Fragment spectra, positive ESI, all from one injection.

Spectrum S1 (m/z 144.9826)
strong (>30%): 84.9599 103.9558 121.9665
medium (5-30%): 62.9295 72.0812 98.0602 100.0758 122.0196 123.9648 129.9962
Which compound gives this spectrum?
Reads as inorganic or metal-containing ion. Eluted at 110 s.

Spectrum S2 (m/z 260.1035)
strong (>30%): 86.0967 141.0664 [C6H9N2O2+ loss of C7H5NO] 145.0764 [C9H9N2+ loss of C4H5NO3] 166.0865 [C9H12NO2+ loss of C4H2N2O] 170.0605 [C11H8NO+ loss of C2H6N2O2] 186.0226 188.0712 [C11H10NO2+ loss of C2H4N2O] 226.1078 260.1034 [precursor]
medium (5-30%): 126.0918
What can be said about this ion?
Tentative composition C13H14N3O3+. This ion alone may not settle the call. Eluted at 110 s.

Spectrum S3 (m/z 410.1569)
strong (>30%): 120.0811 [C8H10N+] 136.0763 [C8H10NO+] 166.0867 [C9H12NO2+]
medium (5-30%): 84.0446 [C4H6NO+] 84.0811 [C5H10N+] 102.0550 [C4H8NO2+] 118.0865 [C5H12NO2+] 181.0612 [C8H9N2O3+] 199.0719 [C8H11N2O4+] 227.0663 [C9H11N2O5+ loss of C9H13NO3]
Which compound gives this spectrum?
Likely Glu-Asp-Phe, NC(CCC(=O)O)C(=O)NC(CC(=O)O)C(=O)NC(Cc1ccccc1)C(=O)O or a close isomer (C18H23N3O8, [M+H]+). Eluted at 111 s.
Structure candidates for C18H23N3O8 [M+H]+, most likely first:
  Glu-Asp-Phe, NC(CCC(=O)O)C(=O)NC(CC(=O)O)C(=O)NC(Cc1ccccc1)C(=O)O (0.71)
  not listed (0.29)

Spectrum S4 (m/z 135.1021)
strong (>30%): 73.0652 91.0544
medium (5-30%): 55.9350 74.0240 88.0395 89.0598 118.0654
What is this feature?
Composition C6H15O3+; not identified further. A better scan would help confirm this. Some main peaks are unassigned, so the spectrum may be mixed. Eluted at 111 s.

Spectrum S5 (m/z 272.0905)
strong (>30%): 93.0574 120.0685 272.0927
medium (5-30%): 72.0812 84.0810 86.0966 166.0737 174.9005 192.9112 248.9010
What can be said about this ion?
By mass alone: 86.0966 C5H12N+, 84.0810 C5H10N+, 72.0812 C4H10N+. Possible markers: 86.0966 (leucine or isoleucine immonium), 84.0810 (lysine or pipecolate immonium). Eluted at 111 s.

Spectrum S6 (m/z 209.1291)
strong (>30%): 209.1290 [precursor]
medium (5-30%): 122.0604 [C7H8NO+ loss of C4H9NO] 162.0552 163.0584 163.1233 [C10H15N2+ loss of CH2O2] 164.1075 [C10H14NO+ loss of CH3NO] 168.0659
weak (<5%): 109.0763 [C6H9N2+ loss of C5H8O2] 187.9173 193.0980 [C10H13N2O2+ loss of CH4]
What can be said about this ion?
Tentative composition C11H17N2O2+. Eluted at 112 s.

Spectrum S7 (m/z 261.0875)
strong (>30%): 145.0765 [C9H9N2+ loss of C4H4O4] 170.0603 [C11H8NO+ loss of C2H5NO3] 188.0712 [C11H10NO2+ loss of C2H3NO2]
medium (5-30%): 74.0240 [C2H4NO2+ loss of C11H9NO2] 86.0966 142.0655 [C10H8N+ loss of C3H5NO4] 166.0868 171.0639 189.0746
weak (<5%): 186.0226
What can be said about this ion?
[M+H]+ of C13H12N2O4; best candidate, uncertain: O=C(O)C1Cc2c([nH]c3ccccc23)C(C(=O)O)N1. Eluted at 113 s.
Structure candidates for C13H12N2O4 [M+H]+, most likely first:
  O=C(O)C1Cc2c([nH]c3ccccc23)C(C(=O)O)N1 (0.70)
  not listed (0.30)

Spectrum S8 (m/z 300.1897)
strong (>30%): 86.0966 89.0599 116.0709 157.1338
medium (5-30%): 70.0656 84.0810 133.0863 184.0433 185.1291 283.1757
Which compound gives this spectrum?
By mass alone: 157.1338 C8H17N2O+, 133.0863 C6H13O3+, 116.0709 C5H10NO2+, 89.0599 C4H9O2+, 86.0966 C5H12N+, 84.0810 C5H10N+, 70.0656 C4H8N+. Possible markers: 133.0863 (polyethylene glycol unit), 89.0599 (polyethylene glycol unit), 86.0966 (leucine or isoleucine immonium). Eluted at 113 s.

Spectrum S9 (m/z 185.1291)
strong (>30%): 126.0918 [C7H12NO+ loss of C2H5NO]
medium (5-30%): 55.0548 [C4H7+ loss of C5H10N2O2] 83.0858 [C6H11+ loss of C3H6N2O2] 127.0950 168.1022 [C9H14NO2+ loss of NH3] 185.1290 [precursor]
Annotation?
Ion C9H17N2O2+, likely [M+H]+ of C9H16N2O2; structure open. Eluted at 113 s.

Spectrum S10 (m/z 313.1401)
strong (>30%): 208.0974 [C11H14NO3+ loss of C3H7NO3] 236.0922 [C12H14NO4+ loss of C2H7NO2] 260.0923 [C14H14NO4+ loss of 2 H2O + NH3] 278.1027 [C14H16NO5+ loss of H2O + NH3]
medium (5-30%): 192.1026 [C11H14NO2+ loss of C3H7NO4] 217.0976 [C12H13N2O2+ loss of C2H8O4] 218.0813 [C12H12NO3+ loss of C2H9NO3] 235.1081 [C12H15N2O3+ loss of C2H6O3] 250.1075 [C13H16NO4+ loss of CH5NO2] 253.1185 [C12H17N2O4+ loss of C2H4O2]
What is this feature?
Ion C14H21N2O6+, likely [M+H]+ of C14H20N2O6; structure open. Eluted at 114 s.

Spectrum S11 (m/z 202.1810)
strong (>30%): 62.0605 [C2H8NO+ loss of C9H16O] 86.0967 [C5H12N+ loss of C6H12O2] 132.9700 143.1183 146.1179 [C7H16NO2+ loss of C4H8] 202.1809 [precursor]
medium (5-30%): 75.0557 116.9749 123.1170 [C9H15+ loss of C2H9NO2] 179.9912
Best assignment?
Ion C11H24NO2+, likely [M+H]+ of C11H23NO2; structure open. Eluted at 114 s.
Structure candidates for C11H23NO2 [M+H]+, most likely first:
  4-Hydroxy-1-(2-hydroxyethyl)-2,2,6,6-tetramethylpiperidine, CC1(C)CC(O)CC(C)(C)N1CCO (0.10)
  N-(2-hydroxyethyl)nonanamide, CCCCCCCCC(=O)NCCO (0.06)
  not listed (0.84)

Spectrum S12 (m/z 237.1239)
strong (>30%): 86.0966 [C5H12N+ loss of C7H5NO3] 90.9768 120.0812 [C8H10N+ loss of C4H7NO3] 126.1282 163.0391 [C9H7O3+ loss of C3H10N2] 166.0865 [C9H12NO2+ loss of C3H5NO] 185.9018 215.9121 219.1131 [C12H15N2O2+ loss of H2O] 237.1231 [precursor]
What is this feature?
Tentative composition C12H17N2O3+. Eluted at 114 s.

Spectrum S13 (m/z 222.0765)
strong (>30%): 162.0552 [C9H8NO2+ loss of C2H4O2]
medium (5-30%): 163.0585 163.1232 190.0505 [C10H8NO3+ loss of CH4O]
weak (<5%): 163.0391 [C9H7O3+ loss of C2H5NO]
Which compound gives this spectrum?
Ion C11H12NO4+, likely [M+H]+ of C11H11NO4; structure open. Eluted at 114 s.

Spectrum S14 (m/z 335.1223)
strong (>30%): 120.0812 [C8H10N+] 335.1218 [precursor]
medium (5-30%): 70.0655 [C4H8N+] 72.0812 [C4H10N+] 84.0809 [C5H10N+] 86.0966 [C5H12N+] 187.1081 [C8H15N2O3+ loss of C6H5NaO3] 219.1496 237.1237 [C12H17N2O3+ loss of C2H3NaO3] 275.1007 [C12H16N2NaO4+ loss of C2H4O2]
What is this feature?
Ion C14H20N2NaO6+, likely [M+Na]+ of C14H20N2O6; structure open. This ion alone may not settle the call. Eluted at 115 s.

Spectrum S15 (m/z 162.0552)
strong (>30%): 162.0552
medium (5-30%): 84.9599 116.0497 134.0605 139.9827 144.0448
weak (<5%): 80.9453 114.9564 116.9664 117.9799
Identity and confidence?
Ion C9H8NO2+, likely [M+H]+ of C9H7NO2; structure open. Eluted at 115 s.

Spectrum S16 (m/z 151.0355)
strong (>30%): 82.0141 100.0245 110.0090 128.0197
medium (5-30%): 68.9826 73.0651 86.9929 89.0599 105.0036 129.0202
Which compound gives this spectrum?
Likely magnesium adduct ion: MgC5H7N2O2+. Eluted at 115 s.

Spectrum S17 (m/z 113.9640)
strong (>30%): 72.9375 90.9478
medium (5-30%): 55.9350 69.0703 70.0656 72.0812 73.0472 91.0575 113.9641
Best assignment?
Likely iron adduct ion: FeC2H4NO+. Eluted at 115 s.

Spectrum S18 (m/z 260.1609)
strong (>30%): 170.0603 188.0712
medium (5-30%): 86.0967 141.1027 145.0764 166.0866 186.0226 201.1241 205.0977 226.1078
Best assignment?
Tentative composition C11H22N3O4+. Some main peaks are unassigned, so the spectrum may be mixed. Eluted at 116 s.

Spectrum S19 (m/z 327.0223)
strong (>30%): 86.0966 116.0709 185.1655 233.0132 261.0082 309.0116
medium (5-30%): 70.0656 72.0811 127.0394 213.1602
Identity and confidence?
Likely Hirudonucleodisulfide b, CSc1c(C(O)CO)sc2nc3[nH]c(=O)[nH]c(=O)c3nc12 (C11H10N4O4S2, [M+H]+). Eluted at 116 s.

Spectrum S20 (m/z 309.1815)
strong (>30%): 84.0810 [C5H10N+] 130.0868 [C6H12NO2+ loss of C10H13NO2] 309.1813 [precursor]
medium (5-30%): 85.0651 [C5H9O+] 86.0967 [C5H12N+] 96.0445 [C5H6NO+] 102.0916 [C5H12NO+] 211.1058 214.1444 [C11H20NO3+ loss of C5H5NO]
weak (<5%): 72.0811 [C4H10N+]
What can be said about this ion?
Tentative composition C16H25N2O4+. Eluted at 117 s.

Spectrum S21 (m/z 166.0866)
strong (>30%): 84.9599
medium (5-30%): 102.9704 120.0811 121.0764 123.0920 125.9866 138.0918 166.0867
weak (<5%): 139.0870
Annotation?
Composition C9H12NO2+; not identified further. May be an in-source fragment. Some main peaks are unassigned, so the spectrum may be mixed. Eluted at 117 s.

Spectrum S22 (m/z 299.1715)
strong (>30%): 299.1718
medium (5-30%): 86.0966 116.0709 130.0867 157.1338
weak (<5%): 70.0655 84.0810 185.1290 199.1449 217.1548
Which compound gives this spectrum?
Tentative formulas, best first: C13H23N4O4+ 0.87. The first would be C13H22N4O4 as [M+H]+. If C13H23N4O4+: fragment formulas: 217.1548 C10H21N2O3+, 199.1449 C10H19N2O2+, 185.1290 C9H17N2O2+, 157.1338 C8H17N2O+, 130.0867 C6H12NO2+, 116.0709 C5H10NO2+, 86.0966 C5H12N+, 84.0810 C5H10N+, 70.0655 C4H8N+. Eluted at 118 s.

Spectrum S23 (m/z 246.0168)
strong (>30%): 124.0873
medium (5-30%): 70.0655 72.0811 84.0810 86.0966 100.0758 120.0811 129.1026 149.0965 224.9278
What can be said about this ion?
By mass alone: 70.0655 C4H8N+. Eluted at 119 s.

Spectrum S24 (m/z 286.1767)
strong (>30%): 116.0709 [C5H10NO2+ loss of C8H14N2O2] 129.1026 [C6H13N2O+ loss of C7H11NO3] 143.1184 [C7H15N2O+ loss of C6H9NO3]
medium (5-30%): 70.0655 [C4H8N+] 72.0812 [C4H10N+] 86.0966 [C5H12N+] 117.0743 132.1024 [C6H14NO2+ loss of C7H10N2O2] 157.0975 [C7H13N2O2+ loss of C6H11NO2] 171.1132 [C8H15N2O2+ loss of C5H9NO2]
What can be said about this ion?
[M+H]+ of C13H23N3O4; a weak lead is Gly-Ile-Pro, CCC(C)C(NC(=O)CN)C(=O)N1CCCC1C(=O)O or something close to it. Eluted at 120 s.
Structure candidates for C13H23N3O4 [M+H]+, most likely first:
  Gly-Ile-Pro, CCC(C)C(NC(=O)CN)C(=O)N1CCCC1C(=O)O (0.51)
  Gly-Leu-Pro, CC(C)CC(NC(=O)CN)C(=O)N1CCCC1C(=O)O (0.07)
  not listed (0.42)

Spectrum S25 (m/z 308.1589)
strong (>30%): 211.1059 [C8H16N2NaO3+ loss of C5H7NO] 308.1588 [precursor]
medium (5-30%): 70.0655 [C4H8N+] 86.0966 [C5H12N+] 138.0531 [C5H9NNaO2+ loss of C8H14N2O2] 197.0904 [C7H14N2NaO3+ loss of C6H9NO] 206.1182 [C12H16NO2+ loss of CH7N2NaO2]
weak (<5%): 72.0811 [C4H10N+] 84.0811 [C5H10N+] 212.1100
What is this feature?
Ion C13H23N3NaO4+, likely [M+Na]+ of C13H23N3O4; structure open. Eluted at 120 s.

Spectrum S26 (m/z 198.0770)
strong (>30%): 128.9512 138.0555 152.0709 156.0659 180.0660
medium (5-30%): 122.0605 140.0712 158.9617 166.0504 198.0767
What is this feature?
Neutral losses: H2O to 180.0660, C2H2O to 156.0659, CH2O2 to 152.0709, C2H4O2 to 138.0555. By mass alone: 156.0659 C7H10NO3+, 152.0709 C8H10NO2+, 140.0712 C7H10NO2+, 138.0555 C7H8NO2+, 122.0605 C7H8NO+. Eluted at 120 s.

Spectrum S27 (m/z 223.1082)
strong (>30%): 223.1082 [precursor]
medium (5-30%): 113.9641 123.0557 [C6H7N2O+ loss of C5H8O2] 137.9647 141.9591 155.9751 161.0599 [C10H9O2+ loss of CH6N2O] 180.1026 [C10H14NO2+ loss of HNCO] 200.9731 207.0658
Annotation?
Ion C11H15N2O3+, likely [M]+ of C11H15N2O3; structure open. Eluted at 122 s.
Structure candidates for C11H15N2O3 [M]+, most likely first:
  5-(3-carbamoylpyridin-1-ium-1-yl)pentanoic acid, NC(=O)c1ccc[n+](CCCCC(=O)O)c1 (0.51)
  5-(4-carbamoylpyridin-1-ium-1-yl)pentanoic acid, NC(=O)c1cc[n+](CCCCC(=O)O)cc1 (0.06)
  not listed (0.43)

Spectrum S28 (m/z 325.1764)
strong (>30%): 207.1134 [C11H15N2O2+ loss of C5H10O3] 325.1763 [precursor]
medium (5-30%): 55.0548 [C4H7+] 101.0600 [C5H9O2+] 208.1169 225.1235 [C11H17N2O3+ loss of C5H8O2]
weak (<5%): 107.0606 [C6H7N2+] 189.1029 [C11H13N2O+ loss of C5H12O4] 192.1025 [C11H14NO2+ loss of C5H11NO3] 220.1196
Identity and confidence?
Tentative composition C16H25N2O5+. This spectrum alone may not be enough to confirm it. Eluted at 123 s.

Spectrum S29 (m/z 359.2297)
strong (>30%): 72.0812 [C4H10N+] 86.0966 [C5H12N+] 132.1024 [C6H14NO2+] 182.1294 [C9H16N3O+ loss of C7H15NO4] 183.1134 [C9H15N2O2+ loss of C7H16N2O3] 200.1401 [C9H18N3O2+ loss of C7H13NO3] 341.2188 [C16H29N4O4+ loss of H2O]
medium (5-30%): 83.0606 [C4H7N2+] 210.1243 [C10H16N3O2+ loss of C6H15NO3] 228.1346 [C10H18N3O3+ loss of C6H13NO2]
What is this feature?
[M+H]+ of C16H30N4O5; a weak lead is Gln-Val-Leu, CC(C)CC(NC(=O)C(NC(=O)C(N)CCC(N)=O)C(C)C)C(=O)O or something close to it. Eluted at 124 s.
Structure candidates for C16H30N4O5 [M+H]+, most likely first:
  Gln-Val-Leu, CC(C)CC(NC(=O)C(NC(=O)C(N)CCC(N)=O)C(C)C)C(=O)O (0.33)
  Gln-Val-Ile, CCC(C)C(NC(=O)C(NC(=O)C(N)CCC(N)=O)C(C)C)C(=O)O (0.12)
  not listed (0.55)

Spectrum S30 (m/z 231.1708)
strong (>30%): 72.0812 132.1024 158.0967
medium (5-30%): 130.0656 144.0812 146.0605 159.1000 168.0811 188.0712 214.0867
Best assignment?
Ion C11H23N2O3+, likely [M+H]+ of C11H22N2O3; structure open. Some main peaks are unassigned, so the spectrum may be mixed. Eluted at 125 s.

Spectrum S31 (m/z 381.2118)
strong (>30%): 86.0966 [C5H12N+] 110.0716 [C5H8N3+] 223.1556 [C11H19N4O+ loss of C5H11NaO4] 234.1241 251.1506 [C12H19N4O2+ loss of C4H11NaO3] 268.1274 [C10H19N3NaO4+ loss of C6H11NO] 381.2116 [precursor]
medium (5-30%): 70.0656 [C4H8N+] 72.0811 [C4H10N+] 84.0811 [C5H10N+]
Best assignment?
[M+Na]+ of C16H30N4O5; a weak lead is Gln-Val-Leu, CC(C)CC(NC(=O)C(NC(=O)C(N)CCC(N)=O)C(C)C)C(=O)O or something close to it. This ion alone may not settle the call. Eluted at 125 s.

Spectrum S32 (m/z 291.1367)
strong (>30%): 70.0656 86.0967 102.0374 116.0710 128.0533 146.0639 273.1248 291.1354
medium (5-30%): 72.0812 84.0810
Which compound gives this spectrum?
By mass alone: 116.0710 C5H10NO2+, 86.0967 C5H12N+, 84.0810 C5H10N+, 72.0812 C4H10N+, 70.0656 C4H8N+. Possible markers: 86.0967 (leucine or isoleucine immonium), 84.0810 (lysine or pipecolate immonium), 70.0656 (proline immonium). Eluted at 125 s.

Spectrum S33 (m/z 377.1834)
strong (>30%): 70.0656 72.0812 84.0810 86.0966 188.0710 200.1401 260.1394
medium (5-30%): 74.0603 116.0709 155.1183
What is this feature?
Tentative formulas, best first: C18H25N4O5+ 0.09. By mass alone: 155.1183 C8H15N2O+, 116.0709 C5H10NO2+, 86.0966 C5H12N+, 84.0810 C5H10N+, 74.0603 C3H8NO+, 72.0812 C4H10N+, 70.0656 C4H8N+. Possible markers: 86.0966 (leucine or isoleucine immonium), 84.0810 (lysine or pipecolate immonium), 70.0656 (proline immonium). Eluted at 125 s.

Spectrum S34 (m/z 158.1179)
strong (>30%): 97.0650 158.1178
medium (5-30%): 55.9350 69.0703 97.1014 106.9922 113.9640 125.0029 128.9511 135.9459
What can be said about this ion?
Composition C8H16NO2+; not identified further. Eluted at 126 s.

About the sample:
Mass spectrometer: maXis II
Run type: standard
Data set: Foodomics - Workshop Dataset
